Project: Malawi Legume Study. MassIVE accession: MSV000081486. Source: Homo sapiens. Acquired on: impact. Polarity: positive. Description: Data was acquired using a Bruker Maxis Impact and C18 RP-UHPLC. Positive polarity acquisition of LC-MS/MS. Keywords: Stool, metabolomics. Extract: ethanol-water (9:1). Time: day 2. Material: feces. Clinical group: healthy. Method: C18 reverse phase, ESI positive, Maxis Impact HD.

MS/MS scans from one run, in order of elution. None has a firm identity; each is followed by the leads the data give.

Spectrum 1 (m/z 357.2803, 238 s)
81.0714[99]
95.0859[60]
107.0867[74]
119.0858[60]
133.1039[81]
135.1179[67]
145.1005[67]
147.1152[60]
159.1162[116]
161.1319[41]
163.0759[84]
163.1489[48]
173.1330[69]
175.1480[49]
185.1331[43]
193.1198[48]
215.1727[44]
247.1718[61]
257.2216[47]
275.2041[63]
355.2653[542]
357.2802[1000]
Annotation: Tentative composition C24H37O2+. (p = 0.55).
Peaks:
81.0714 = C6H9+
95.0859 = C7H11+
107.0867 = C8H11+
119.0858 = C9H11+
135.1179 = C10H15+
145.1005 = C11H13+
147.1152 = C11H15+
159.1162 = C12H15+
161.1319 = C12H17+
163.0759 = C10H11O2+
163.1489 = C12H19+
173.1330 = C13H17+
175.1480 = C13H19+
185.1331 = C14H17+
247.1718 = C16H23O2+
357.2802 = C24H37O2+ (precursor)

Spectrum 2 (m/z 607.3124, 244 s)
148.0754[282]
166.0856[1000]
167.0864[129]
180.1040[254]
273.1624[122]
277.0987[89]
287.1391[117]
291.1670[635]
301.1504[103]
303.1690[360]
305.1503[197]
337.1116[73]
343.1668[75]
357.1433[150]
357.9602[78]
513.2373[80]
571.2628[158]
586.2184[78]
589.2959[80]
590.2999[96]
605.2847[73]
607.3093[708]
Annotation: Tentative composition C33H43N4O7+. Class: Tetrapyrroles and derivatives. This scan alone may not settle the call. (p = 0.85).
Peaks:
148.0754 = C9H10NO+
166.0856 = C9H12NO2+
180.1040 = C10H14NO2+
287.1391 = C16H19N2O3+
301.1504 = C12H21N4O5+
337.1116 = C14H17N4O6+
589.2959 = C33H41N4O6+ loss of H2O
607.3093 = C33H43N4O7+ (precursor)

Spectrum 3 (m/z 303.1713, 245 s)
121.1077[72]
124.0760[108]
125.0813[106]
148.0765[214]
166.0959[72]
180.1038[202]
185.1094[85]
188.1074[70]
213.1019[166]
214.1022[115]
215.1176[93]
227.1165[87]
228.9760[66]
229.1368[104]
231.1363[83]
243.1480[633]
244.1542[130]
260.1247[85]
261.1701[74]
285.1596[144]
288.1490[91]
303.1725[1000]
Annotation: Tentative composition C17H23N2O3+. (p = 0.84).
Peaks:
124.0760 = C7H10NO+
148.0765 = C9H10NO+
180.1038 = C10H14NO2+
185.1094 = C12H13N2+
188.1074 = C12H14NO+
213.1019 = C13H13N2O+ loss of C4H10O2
215.1176 = C13H15N2O+ loss of C4H8O2
227.1165 = C14H15N2O+ loss of C3H8O2
231.1363 = C15H19O2+ loss of C2H4N2O
243.1480 = C15H19N2O+ loss of C2H4O2
285.1596 = C17H21N2O2+ loss of H2O
303.1725 = C17H23N2O3+ (precursor)

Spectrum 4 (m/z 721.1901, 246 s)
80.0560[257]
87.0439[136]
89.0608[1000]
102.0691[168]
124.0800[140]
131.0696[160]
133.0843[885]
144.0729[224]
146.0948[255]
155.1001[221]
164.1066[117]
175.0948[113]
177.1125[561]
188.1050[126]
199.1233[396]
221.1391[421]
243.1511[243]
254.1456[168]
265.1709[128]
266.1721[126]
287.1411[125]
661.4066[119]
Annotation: Small ions: 89.0608 C4H9O2+, 87.0439 C4H7O2+. No confident formula. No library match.

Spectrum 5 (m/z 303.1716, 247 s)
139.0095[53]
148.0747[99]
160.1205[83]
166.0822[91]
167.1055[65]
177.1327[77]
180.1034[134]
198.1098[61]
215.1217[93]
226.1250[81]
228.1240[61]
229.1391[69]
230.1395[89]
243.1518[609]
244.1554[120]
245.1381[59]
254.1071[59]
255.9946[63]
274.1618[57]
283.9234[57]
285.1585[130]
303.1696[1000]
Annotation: Ion C17H23N2O3+, likely [M+H]+ of C17H22N2O3; structure open. This scan alone may not settle the call. (p = 0.88).
Peaks:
148.0747 = C9H10NO+
167.1055 = C10H15O2+
180.1034 = C10H14NO2+
226.1250 = C15H16NO+ loss of C2H7NO2
243.1518 = C15H19N2O+ loss of C2H4O2
285.1585 = C17H21N2O2+ loss of H2O
303.1696 = C17H23N2O3+ (precursor)
Candidates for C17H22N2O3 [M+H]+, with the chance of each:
CCC1=C(C)C(=O)NC1=Cc1[nH]c(C)c(CCC(=O)O)c1C: 0.19
CCC1=C(C)C(=O)NC1=Cc1cc(C)c(CCCC(=O)O)[nH]1: 0.09
CCC1=C(CC)C(=Cc2[nH]cc(CCC(=O)O)c2C)NC1=O: 0.09
CC=C1C(=Cc2[nH]cc(CCC(=O)OC)c2C)NC(=O)C1C: 0.08
CCC1=C(C)C(=Cc2[nH]cc(CCC(=O)OC)c2C)NC1=O: 0.04
something else: 0.51

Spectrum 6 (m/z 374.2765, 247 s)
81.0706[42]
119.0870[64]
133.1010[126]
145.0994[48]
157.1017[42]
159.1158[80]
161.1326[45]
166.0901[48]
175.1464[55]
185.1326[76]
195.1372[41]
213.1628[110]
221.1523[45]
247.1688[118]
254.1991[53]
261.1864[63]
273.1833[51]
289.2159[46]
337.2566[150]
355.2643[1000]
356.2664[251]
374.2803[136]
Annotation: Ranked ion formulas (unconfirmed): C22H36N3O2+ (90% of fragment height). The first would be C22H35N3O2 as [M+H]+. Assuming C22H36N3O2+: fragment formulas: 289.2159 C19H29O2+, 273.1833 C18H25O2+, 261.1864 C17H25O2+, 247.1688 C16H23O2+, 221.1523 C14H21O2+, 213.1628 C16H21+, 195.1372 C12H19O2+, 185.1326 C14H17+, 175.1464 C13H19+, 161.1326 C12H17+, 159.1158 C12H15+, 157.1017 C12H13+, 145.0994 C11H13+, 133.1010 C10H13+, 119.0870 C9H11+, 81.0706 C6H9+. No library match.

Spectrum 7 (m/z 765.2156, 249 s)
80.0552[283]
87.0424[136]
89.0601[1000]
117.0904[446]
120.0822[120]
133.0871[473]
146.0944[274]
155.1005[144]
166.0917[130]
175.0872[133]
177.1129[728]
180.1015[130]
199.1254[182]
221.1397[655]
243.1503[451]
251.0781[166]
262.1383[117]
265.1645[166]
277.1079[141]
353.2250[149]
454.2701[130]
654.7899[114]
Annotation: Small ions: 89.0601 C4H9O2+, 87.0424 C4H7O2+. No confident formula. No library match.

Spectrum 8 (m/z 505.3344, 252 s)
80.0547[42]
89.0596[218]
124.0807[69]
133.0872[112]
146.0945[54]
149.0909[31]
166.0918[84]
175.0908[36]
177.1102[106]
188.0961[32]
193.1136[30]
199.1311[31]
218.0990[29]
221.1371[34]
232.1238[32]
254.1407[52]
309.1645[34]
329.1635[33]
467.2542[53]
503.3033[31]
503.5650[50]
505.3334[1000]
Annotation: Tentative composition C29H46NO6+. The selected precursor is its M+1 isotope peak. (p = 0.51)

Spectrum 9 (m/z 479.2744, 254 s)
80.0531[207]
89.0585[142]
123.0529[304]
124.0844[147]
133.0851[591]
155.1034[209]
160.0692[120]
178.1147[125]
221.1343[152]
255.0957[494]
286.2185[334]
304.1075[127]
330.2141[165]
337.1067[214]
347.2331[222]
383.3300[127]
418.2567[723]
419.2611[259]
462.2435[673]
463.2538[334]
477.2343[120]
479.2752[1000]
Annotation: Tentative composition C25H39N2O7+. This scan alone may not settle the call. (p = 0.66).
Peaks:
221.1343 = C17H17+
255.0957 = C11H15N2O5+
286.2185 = C19H28NO+
337.1067 = C15H17N2O7+
347.2331 = C20H31N2O3+
418.2567 = C24H36NO5+ loss of CH3NO2
462.2435 = C25H36NO7+ loss of NH3
479.2752 = C25H39N2O7+ (precursor)

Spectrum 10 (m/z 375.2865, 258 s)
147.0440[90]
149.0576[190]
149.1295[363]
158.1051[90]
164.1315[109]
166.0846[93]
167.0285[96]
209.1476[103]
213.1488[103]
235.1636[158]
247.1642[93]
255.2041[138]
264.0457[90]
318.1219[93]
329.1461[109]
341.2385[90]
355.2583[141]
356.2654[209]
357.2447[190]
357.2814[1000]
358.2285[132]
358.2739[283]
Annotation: Tentative composition C24H39O3+. This scan alone may not settle the call. Much of the strong signal is not assigned to this ion.

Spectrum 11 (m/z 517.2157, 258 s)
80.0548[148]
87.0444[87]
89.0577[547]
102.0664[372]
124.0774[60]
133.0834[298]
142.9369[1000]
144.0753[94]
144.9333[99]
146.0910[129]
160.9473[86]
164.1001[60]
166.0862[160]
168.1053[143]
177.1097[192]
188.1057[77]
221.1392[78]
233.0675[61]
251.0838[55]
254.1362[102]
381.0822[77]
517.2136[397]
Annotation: Small ions: 124.0774 C7H10NO+, 87.0444 C4H7O2+. No confident formula. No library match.

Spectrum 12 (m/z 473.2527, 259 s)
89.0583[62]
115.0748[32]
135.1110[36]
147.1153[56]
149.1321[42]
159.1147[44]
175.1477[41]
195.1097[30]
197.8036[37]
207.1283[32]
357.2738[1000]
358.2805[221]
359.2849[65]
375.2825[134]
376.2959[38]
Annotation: The ion is C24H41O7S+. This scan alone may not settle the call. Much of the strong signal is not assigned to this ion.

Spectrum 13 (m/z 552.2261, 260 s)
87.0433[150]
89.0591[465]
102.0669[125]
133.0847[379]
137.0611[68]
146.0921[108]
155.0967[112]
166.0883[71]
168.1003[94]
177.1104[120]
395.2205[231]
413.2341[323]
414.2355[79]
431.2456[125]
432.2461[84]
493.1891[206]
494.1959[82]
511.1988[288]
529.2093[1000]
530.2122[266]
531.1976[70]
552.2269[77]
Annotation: Small ions: 89.0591 C4H9O2+, 87.0433 C4H7O2+. No confident formula. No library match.

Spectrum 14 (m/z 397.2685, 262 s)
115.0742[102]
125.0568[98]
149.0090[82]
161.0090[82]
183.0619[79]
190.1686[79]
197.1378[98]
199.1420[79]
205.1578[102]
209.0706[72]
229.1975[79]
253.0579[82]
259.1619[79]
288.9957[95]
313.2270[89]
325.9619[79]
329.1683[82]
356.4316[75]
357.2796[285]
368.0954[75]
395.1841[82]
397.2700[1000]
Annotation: The ion is C24H38NaO3+. This ion alone may not settle the call.

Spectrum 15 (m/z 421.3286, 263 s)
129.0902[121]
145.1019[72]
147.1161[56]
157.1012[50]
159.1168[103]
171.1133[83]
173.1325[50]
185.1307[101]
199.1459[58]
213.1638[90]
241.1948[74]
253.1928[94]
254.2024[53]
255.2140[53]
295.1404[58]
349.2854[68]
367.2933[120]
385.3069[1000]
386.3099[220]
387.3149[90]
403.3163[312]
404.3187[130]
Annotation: The ion is C26H45O4+. This scan alone may not settle the call. (p = 0.95).
Peaks:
129.0902 = C7H13O2+
145.1019 = C11H13+
147.1161 = C11H15+
157.1012 = C12H13+
159.1168 = C12H15+
173.1325 = C13H17+
185.1307 = C14H17+
199.1459 = C15H19+
213.1638 = C16H21+
349.2854 = C26H37+ loss of H8O4
385.3069 = C26H41O2+ loss of 2 H2O
403.3163 = C26H43O3+ loss of H2O

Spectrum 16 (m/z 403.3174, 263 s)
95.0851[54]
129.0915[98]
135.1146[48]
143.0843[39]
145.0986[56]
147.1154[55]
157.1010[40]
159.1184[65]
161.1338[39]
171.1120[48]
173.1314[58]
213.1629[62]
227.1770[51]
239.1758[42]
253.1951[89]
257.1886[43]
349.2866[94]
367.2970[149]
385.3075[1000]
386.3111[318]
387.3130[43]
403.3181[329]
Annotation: The ion is C26H43O3+. This scan alone may not settle the call. (p = 0.91).
Peaks:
95.0851 = C7H11+
129.0915 = C7H13O2+
147.1154 = C11H15+
159.1184 = C12H15+
173.1314 = C13H17+
213.1629 = C16H21+
227.1770 = C17H23+
257.1886 = C18H25O+
349.2866 = C26H37+ loss of 3 H2O
367.2970 = C26H39O+ loss of 2 H2O
385.3075 = C26H41O2+ loss of H2O
403.3181 = C26H43O3+ (precursor)

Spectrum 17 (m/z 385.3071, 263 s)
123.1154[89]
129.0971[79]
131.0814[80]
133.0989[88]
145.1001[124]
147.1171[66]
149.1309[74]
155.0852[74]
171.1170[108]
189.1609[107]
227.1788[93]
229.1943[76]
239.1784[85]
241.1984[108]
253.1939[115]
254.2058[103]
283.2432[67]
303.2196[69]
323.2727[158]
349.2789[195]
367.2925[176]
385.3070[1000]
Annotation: Tentative composition C26H41O2+. This scan alone may not settle the call.

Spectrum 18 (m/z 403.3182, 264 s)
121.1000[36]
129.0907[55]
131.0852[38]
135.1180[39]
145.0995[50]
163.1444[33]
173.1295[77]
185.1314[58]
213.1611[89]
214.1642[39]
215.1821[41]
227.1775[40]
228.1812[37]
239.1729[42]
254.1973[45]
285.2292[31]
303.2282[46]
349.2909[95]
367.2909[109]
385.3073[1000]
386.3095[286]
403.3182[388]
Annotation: Ion C26H43O3+, likely [M+H]+ of C26H42O3; structure open. This scan alone may not settle the call. (p = 0.72).
Peaks:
129.0907 = C7H13O2+
145.0995 = C11H13+
185.1314 = C14H17+
227.1775 = C17H23+
349.2909 = C26H37+ loss of 3 H2O
385.3073 = C26H41O2+ loss of H2O
403.3182 = C26H43O3+ (precursor)

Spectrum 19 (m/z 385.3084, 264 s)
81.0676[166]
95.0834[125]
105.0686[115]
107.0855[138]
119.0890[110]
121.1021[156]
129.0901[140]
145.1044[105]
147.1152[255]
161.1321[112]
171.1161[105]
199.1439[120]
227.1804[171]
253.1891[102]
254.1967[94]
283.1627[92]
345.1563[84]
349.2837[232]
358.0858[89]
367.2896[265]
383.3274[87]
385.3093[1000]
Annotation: Tentative composition C26H41O2+. This scan alone may not settle the call.

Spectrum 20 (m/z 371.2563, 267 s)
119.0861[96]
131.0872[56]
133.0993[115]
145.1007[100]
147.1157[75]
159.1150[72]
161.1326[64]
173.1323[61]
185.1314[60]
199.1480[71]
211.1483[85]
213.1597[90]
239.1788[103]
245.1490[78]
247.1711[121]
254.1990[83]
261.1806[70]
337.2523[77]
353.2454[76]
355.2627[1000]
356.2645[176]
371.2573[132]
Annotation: The ion is C24H35O3+. Possibly formed in the source.

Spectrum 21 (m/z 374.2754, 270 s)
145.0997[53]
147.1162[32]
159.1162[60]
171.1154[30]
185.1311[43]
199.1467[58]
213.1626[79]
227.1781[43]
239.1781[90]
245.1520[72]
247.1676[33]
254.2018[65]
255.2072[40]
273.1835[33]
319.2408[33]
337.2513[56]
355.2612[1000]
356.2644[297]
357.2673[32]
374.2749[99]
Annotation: No confident formula. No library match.

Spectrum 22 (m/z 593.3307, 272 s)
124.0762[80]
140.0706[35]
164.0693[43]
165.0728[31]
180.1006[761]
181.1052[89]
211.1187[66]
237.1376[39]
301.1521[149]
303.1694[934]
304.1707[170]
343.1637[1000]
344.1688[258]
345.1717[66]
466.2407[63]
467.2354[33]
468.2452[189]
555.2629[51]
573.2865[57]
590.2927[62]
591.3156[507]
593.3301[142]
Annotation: Ion C33H45N4O6+, likely [M+H]+ of C33H44N4O6; structure open. Class: Tetrapyrroles and derivatives. This scan alone may not settle the call. (p = 0.75).
Peaks:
124.0762 = C7H10NO+
466.2407 = C31H32NO3+
468.2452 = C26H34N3O5+
593.3301 = C33H45N4O6+ (precursor)
Candidates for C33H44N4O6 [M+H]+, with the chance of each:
Urobilinogen, CCC1=C(C)C(Cc2[nH]c(Cc3[nH]c(CC4NC(=O)C(C)=C4CC)c(C)c3CCC(=O)O)c(CCC(=O)O)c2C)NC1=O: 0.38
CCC=C(C)C(Cc1[nH]c(C=C2N=C(CC3NC(=O)C(C)=C3CC)C(C)=C2CCC(=O)O)c(CCC(=O)O)c1C)NC=O: 0.04
CCC1=C(C)C(Cc2[nH]c(Cc3[nH]c(CC4NC(=O)C(CC)=C4C)c(C)c3CCC(=O)O)c(CCC(=O)O)c2C)NC1=O: 0.03
CCC1=C(C)C(Cc2[nH]c(Cc3[nH]c(C=C4NC(=O)C(C)C4CC)c(C)c3CCC(=O)O)c(CCC(=O)O)c2C)NC1=O: 0.03
something else: 0.52
